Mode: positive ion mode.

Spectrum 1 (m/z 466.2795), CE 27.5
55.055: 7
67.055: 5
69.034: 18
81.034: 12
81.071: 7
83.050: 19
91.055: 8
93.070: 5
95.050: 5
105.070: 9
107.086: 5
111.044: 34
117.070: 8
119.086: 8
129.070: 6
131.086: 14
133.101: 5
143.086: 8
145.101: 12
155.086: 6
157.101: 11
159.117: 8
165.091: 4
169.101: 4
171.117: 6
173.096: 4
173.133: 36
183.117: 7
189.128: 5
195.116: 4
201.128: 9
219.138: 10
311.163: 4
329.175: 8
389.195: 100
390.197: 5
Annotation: Best ion formula, uncertain: C25H40NO7+.
Fragment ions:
  389.195 = C22H29O6+ (C3H11NO lost)
  219.138 = C14H19O2+
  201.128 = C14H17O+
  189.128 = C13H17O+
  183.117 = C14H15+
  173.133 = C13H17+
  171.117 = C13H15+
  159.117 = C12H15+
  157.101 = C12H13+
  155.086 = C12H11+
  145.101 = C11H13+
  143.086 = C11H11+
  133.101 = C10H13+
  131.086 = C10H11+
  129.070 = C10H9+
  119.086 = C9H11+
  117.070 = C9H9+
  111.044 = C6H7O2+
  107.086 = C8H11+
  105.070 = C8H9+
  95.050 = C6H7O+
  93.070 = C7H9+
  91.055 = C7H7+
  83.050 = C5H7O+
  81.071 = C6H9+
  81.034 = C5H5O+
  69.034 = C4H5O+
  67.055 = C5H7+
  55.055 = C4H7+

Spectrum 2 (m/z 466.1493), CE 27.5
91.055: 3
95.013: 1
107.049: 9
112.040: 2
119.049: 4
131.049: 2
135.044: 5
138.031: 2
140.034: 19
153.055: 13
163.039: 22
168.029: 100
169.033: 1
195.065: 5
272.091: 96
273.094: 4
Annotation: Ranked ion formulas (unconfirmed): C25H24NO8+ (94% of fragment height); C17H28N3O10S+ (100% of fragment height). Under C25H24NO8+: fragments: 272.091 C15H14NO4+, 195.065 C10H11O4+, 168.029 C7H6NO4+, 163.039 C9H7O3+, 153.055 C8H9O3+, 140.034 C6H6NO3+, 135.044 C8H7O2+, 107.049 C7H7O+. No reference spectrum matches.

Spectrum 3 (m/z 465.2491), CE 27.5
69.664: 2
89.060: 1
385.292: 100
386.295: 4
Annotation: Likely formula C20H42O8S ([M+Na]+, ion C20H42NaO8S+).
Fragment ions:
  385.292 = C20H42NaO5+ (SO3 lost)
Structure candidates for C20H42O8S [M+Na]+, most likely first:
  CCCCCCCCCCCCOCCOCCOCCOCCOS(=O)(=O)O (0.23)
  other (0.77)

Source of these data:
Species named by the depositors: Scutellaria barbata
MS platform: Q Exactive
Study: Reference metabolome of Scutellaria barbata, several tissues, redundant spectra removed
